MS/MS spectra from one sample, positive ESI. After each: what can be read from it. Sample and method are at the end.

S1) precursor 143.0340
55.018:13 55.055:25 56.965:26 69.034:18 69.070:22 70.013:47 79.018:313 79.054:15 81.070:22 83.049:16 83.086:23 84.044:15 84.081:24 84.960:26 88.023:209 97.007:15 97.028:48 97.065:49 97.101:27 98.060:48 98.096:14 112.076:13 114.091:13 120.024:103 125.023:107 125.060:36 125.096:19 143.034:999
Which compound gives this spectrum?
Ion C6H7O4+, likely [M+H]+ of C6H6O4; structure open. RT = 1.9 min

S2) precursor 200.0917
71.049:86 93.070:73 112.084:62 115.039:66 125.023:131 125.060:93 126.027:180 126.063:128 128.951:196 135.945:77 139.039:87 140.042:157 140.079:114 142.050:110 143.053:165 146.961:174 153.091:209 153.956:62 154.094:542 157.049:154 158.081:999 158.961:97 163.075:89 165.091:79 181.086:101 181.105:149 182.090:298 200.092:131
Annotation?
Ion formula C9H14NO4+; adduct and structure open. Another ion of the same compound would help confirm this. RT = 2.2 min

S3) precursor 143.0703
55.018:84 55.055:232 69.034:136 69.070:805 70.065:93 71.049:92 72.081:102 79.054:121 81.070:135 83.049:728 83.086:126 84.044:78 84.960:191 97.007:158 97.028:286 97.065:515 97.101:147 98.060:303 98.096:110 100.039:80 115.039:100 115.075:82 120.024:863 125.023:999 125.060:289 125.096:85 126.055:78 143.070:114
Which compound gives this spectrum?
Ion formula C7H11O3+; adduct and structure open. Confidence 0.99. RT = 2.4 min.
Peaks: m/z 55.018 C3H3O+ (C4H8O2 lost); m/z 55.055 C4H7+ (C3H4O3 lost); m/z 69.034 C4H5O+ (C3H6O2 lost); m/z 69.070 C5H9+ (C2H2O3 lost); m/z 71.049 C4H7O+ (C3H4O2 lost); m/z 79.054 C6H7+ (CH2O2 + H2O lost); m/z 81.070 C6H9+ (CH2O3 lost); m/z 83.049 C5H7O+ (C2H4O2 lost); m/z 97.028 C5H5O2+ (C2H6O lost); m/z 97.065 C6H9O+ (CH2O2 lost); m/z 115.039 C5H7O3+ (C2H4 lost); m/z 115.075 C6H11O2+ (CO lost); m/z 125.060 C7H9O2+ (H2O lost); m/z 143.070 C7H11O3+ precursor

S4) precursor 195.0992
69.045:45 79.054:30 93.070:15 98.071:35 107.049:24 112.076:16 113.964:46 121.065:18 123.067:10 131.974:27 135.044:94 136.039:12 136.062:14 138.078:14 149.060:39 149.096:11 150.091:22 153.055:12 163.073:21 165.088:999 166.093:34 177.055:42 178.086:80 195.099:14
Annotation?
Neutral losses: CH2O to 165.088. No formula scored well. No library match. RT = 2.4 min

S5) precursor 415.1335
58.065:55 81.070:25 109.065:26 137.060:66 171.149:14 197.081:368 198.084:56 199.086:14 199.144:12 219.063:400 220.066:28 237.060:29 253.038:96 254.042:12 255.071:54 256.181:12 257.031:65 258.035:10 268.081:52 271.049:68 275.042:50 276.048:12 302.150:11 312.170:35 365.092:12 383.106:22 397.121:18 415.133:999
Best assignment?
Ion formula probably C16H20N6NaO6+. Another ion of the same compound would help confirm this. Confidence 0.85. RT = 2.6 min.
Peaks: m/z 58.065 C3H8N+; m/z 81.070 C6H9+; m/z 109.065 C7H9O+; m/z 137.060 C8H9O2+; m/z 197.081 C10H13O4+; m/z 237.060 C7H10N4NaO4+; m/z 268.081 C11H11N5NaO2+; m/z 383.106 C15H16N6NaO5+ (CH4O lost); m/z 415.133 C16H20N6NaO6+ precursor

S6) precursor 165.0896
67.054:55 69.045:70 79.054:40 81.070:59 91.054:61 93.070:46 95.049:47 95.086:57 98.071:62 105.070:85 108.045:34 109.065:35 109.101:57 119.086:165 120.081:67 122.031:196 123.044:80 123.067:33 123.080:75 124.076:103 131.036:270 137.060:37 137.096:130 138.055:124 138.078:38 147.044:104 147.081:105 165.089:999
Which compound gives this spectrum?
By mass alone: 138.078 C5H8N5+, 137.096 C9H13O+, 124.076 C7H10NO+, 123.080 C8H11O+, 123.067 C5H7N4+, 123.044 C7H7O2+, 120.081 C8H10N+, 119.086 C9H11+, 109.101 C8H13+, 109.065 C7H9O+, 108.045 C6H6NO+, 105.070 C8H9+, 98.071 C4H8N3+, 95.086 C7H11+, 95.049 C6H7O+, 93.070 C7H9+, 91.054 C7H7+, 81.070 C6H9+, 79.054 C6H7+, 67.054 C5H7+. Possible markers: 120.081 (phenylalanine immonium), 91.054 (benzyl or tropylium). No formula scored well. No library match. RT = 2.6 min

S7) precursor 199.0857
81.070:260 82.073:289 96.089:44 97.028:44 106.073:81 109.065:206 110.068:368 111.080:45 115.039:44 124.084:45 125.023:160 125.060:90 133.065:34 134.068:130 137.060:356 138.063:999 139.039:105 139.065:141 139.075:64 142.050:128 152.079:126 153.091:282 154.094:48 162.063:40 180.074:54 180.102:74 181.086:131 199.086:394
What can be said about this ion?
By mass alone: 142.050 C6H8NO3+, 139.039 C7H7O3+, 125.060 C7H9O2+, 125.023 C6H5O3+, 109.065 C7H9O+, 81.070 C6H9+. No formula scored well. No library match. RT = 2.7 min

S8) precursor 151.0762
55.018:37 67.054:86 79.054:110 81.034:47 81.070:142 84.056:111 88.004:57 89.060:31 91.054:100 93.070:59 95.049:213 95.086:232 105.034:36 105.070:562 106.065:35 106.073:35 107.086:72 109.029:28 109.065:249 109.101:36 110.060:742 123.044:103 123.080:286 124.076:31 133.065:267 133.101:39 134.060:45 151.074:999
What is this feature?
Neutral losses: H2O to 133.065, CO to 123.080, C2H2O to 109.065, CH2O2 to 105.070. By mass alone: 123.080 C8H11O+, 123.044 C7H7O2+, 109.065 C7H9O+, 107.086 C8H11+, 105.070 C8H9+, 95.086 C7H11+, 95.049 C6H7O+, 93.070 C7H9+, 91.054 C7H7+, 81.070 C6H9+, 81.034 C5H5O+, 79.054 C6H7+, 67.054 C5H7+, 55.018 C3H3O+. No formula scored well. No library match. RT = 2.7 min

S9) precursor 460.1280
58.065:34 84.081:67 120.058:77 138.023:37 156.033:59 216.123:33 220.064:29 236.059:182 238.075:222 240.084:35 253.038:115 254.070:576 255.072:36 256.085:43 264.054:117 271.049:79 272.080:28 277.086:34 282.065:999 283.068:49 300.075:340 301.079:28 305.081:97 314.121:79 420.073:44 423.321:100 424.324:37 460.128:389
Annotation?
By mass alone: 84.081 C5H10N+. Candidate ion formulas, none certain: C19H26NO10S+, score 0.09. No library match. RT = 2.7 min

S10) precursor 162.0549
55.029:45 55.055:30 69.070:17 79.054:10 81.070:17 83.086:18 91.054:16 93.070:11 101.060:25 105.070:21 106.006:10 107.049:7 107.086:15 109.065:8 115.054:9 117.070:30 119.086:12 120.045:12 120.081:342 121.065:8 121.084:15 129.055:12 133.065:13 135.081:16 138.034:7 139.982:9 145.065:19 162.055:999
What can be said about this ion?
Ion formula probably C9H8NO2+. This scan alone may not settle the call. RT = 2.9 min

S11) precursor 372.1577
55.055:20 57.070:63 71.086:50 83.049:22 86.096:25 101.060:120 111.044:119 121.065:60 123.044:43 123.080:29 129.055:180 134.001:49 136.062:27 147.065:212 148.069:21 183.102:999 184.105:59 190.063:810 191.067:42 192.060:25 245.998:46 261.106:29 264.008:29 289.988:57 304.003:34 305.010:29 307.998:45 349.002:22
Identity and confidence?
By mass alone: 147.065 C6H11O4+, 129.055 C6H9O3+, 121.065 C8H9O+, 111.044 C6H7O2+, 101.060 C5H9O2+, 71.086 C5H11+, 57.070 C4H9+. Candidate ion formulas, none certain: C17H27NO6P+, score 0.24. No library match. RT = 2.9 min

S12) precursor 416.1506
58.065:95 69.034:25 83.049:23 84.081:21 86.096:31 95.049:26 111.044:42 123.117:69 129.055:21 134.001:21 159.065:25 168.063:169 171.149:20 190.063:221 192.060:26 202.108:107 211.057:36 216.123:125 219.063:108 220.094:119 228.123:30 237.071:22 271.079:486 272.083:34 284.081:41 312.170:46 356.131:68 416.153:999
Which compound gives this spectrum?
Ion formula probably C16H27NNaO10+. Confidence 0.63. RT = 2.9 min.
Peaks: m/z 58.065 C3H8N+; m/z 69.034 C4H5O+; m/z 83.049 C5H7O+; m/z 84.081 C5H10N+; m/z 86.096 C5H12N+; m/z 95.049 C6H7O+; m/z 111.044 C6H7O2+; m/z 123.117 C9H15+; m/z 129.055 C6H9O3+; m/z 159.065 C7H11O4+; m/z 168.063 C6H11NNaO3+; m/z 202.108 C9H16NO4+; m/z 211.057 C8H12NaO5+; m/z 216.123 C10H18NO4+; m/z 219.063 C10H12NaO4+; m/z 220.094 C10H15NNaO3+; m/z 228.123 C11H18NO4+; m/z 271.079 C10H16NaO7+; m/z 356.131 C14H23NNaO8+ (C2H4O2 lost); m/z 416.153 C16H27NNaO10+ precursor

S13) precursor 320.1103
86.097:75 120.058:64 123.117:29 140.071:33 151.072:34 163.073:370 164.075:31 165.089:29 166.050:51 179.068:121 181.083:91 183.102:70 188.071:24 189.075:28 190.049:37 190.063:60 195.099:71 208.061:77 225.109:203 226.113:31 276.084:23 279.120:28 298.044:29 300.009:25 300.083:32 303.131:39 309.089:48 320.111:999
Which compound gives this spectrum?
Ion formula probably C14H19NNaO6+. Confidence 0.68. RT = 3.0 min.
Peaks: m/z 86.097 C5H12N+; m/z 120.058 C8H8O+•; m/z 123.117 C9H15+; m/z 140.071 C7H10NO2+; m/z 151.072 C7H12NaO2+; m/z 163.073 C8H12NaO2+; m/z 165.089 C8H14NaO2+; m/z 166.050 C8H8NO3+; m/z 179.068 C8H12NaO3+; m/z 181.083 C8H14NaO3+; m/z 183.102 C10H15O3+; m/z 188.071 C11H10NO2+; m/z 190.049 C10H8NO3+; m/z 195.099 C9H16NaO3+; m/z 208.061 C10H10NO4+; m/z 276.084 C12H15NNaO5+ (C2H4O lost); m/z 320.111 C14H19NNaO6+ precursor

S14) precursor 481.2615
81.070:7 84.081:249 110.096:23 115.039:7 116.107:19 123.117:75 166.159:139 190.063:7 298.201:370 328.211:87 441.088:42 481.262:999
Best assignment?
By mass alone: 166.159 C11H20N+, 123.117 C9H15+, 116.107 C6H14NO+, 110.096 C7H12N+, 84.081 C5H10N+. Possible markers: 84.081 (lysine or pipecolate immonium). No formula scored well. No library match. RT = 3.0 min

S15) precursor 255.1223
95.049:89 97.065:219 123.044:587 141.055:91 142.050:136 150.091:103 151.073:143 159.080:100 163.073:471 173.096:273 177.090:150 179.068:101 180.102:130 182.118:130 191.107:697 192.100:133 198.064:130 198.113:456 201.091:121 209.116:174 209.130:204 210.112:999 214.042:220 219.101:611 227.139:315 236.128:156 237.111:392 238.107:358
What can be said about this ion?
Ion formula C13H19O5+; adduct and structure open. This scan alone may not settle the call. RT = 3.0 min

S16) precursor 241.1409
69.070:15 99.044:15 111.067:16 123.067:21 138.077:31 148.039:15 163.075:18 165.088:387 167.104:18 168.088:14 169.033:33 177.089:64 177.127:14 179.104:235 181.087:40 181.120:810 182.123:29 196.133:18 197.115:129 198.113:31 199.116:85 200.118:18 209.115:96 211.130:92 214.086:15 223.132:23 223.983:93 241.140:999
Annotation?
Neutral losses: CH2O to 211.130, CH4O to 209.115, C2H4O2 to 181.120. Candidate ion formulas, none certain: C11H22NaO4+, score 0.09. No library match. RT = 3.0 min

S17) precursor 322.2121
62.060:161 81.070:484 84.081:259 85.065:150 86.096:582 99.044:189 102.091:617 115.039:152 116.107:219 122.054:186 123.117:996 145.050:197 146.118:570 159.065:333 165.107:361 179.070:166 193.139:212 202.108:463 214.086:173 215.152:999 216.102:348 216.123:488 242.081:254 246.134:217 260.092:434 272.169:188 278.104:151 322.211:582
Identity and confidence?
Ion formula probably C17H28N3O3+. Confidence 0.68. RT = 3.1 min.
Peaks: m/z 62.060 C2H8NO+; m/z 81.070 C6H9+; m/z 84.081 C5H10N+; m/z 85.065 C5H9O+; m/z 86.096 C5H12N+; m/z 99.044 C5H7O2+; m/z 102.091 C5H12NO+; m/z 115.039 C5H7O3+; m/z 116.107 C6H14NO+; m/z 123.117 C9H15+; m/z 146.118 C7H16NO2+; m/z 179.070 C10H11O3+; m/z 322.211 C17H28N3O3+ precursor

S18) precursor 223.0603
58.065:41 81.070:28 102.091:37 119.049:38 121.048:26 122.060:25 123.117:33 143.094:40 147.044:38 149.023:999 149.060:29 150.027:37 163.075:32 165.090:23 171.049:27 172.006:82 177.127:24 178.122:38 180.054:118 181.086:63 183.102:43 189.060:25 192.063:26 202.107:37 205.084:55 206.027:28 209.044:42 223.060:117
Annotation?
Ion C11H11O5+, likely [M+H]+ of C11H10O5; structure open. Confidence 0.89. RT = 3.1 min.
Peaks: m/z 149.023 C8H5O3+ (C3H6O2 lost); m/z 209.044 C10H9O5+ (CH2 lost); m/z 223.060 C11H11O5+ precursor

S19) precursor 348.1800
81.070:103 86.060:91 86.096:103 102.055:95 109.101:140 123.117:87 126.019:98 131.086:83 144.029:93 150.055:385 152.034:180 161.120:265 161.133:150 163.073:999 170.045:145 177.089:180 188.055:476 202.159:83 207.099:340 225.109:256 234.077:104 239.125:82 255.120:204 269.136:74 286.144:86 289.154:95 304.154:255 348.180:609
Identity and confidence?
Ion formula probably C19H26NO5+. Confidence 0.61. RT = 3.4 min.
Peaks: m/z 81.070 C6H9+; m/z 86.060 C4H8NO+; m/z 86.096 C5H12N+; m/z 102.055 C4H8NO2+; m/z 109.101 C8H13+; m/z 123.117 C9H15+; m/z 126.019 C5H4NO3+; m/z 131.086 C10H11+; m/z 144.029 C5H6NO4+; m/z 150.055 C8H8NO2+; m/z 152.034 C7H6NO3+; m/z 161.120 C11H15N+•; m/z 161.133 C12H17+; m/z 170.045 C7H8NO4+; m/z 188.055 C7H10NO5+; m/z 202.159 C14H20N+; m/z 234.077 C12H12NO4+; m/z 286.144 C17H20NO3+ (C2H6O2 lost); m/z 304.154 C17H22NO4+ (C2H4O lost); m/z 348.180 C19H26NO5+ precursor

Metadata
Source: Alternaria
Instrument: Q Exactive
Study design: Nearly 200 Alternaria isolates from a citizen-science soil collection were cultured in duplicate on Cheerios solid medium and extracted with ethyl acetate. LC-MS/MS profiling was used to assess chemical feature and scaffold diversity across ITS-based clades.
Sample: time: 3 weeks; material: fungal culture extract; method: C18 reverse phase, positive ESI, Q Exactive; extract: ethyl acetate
Title: Chemical and Genetic Fungal Diversity
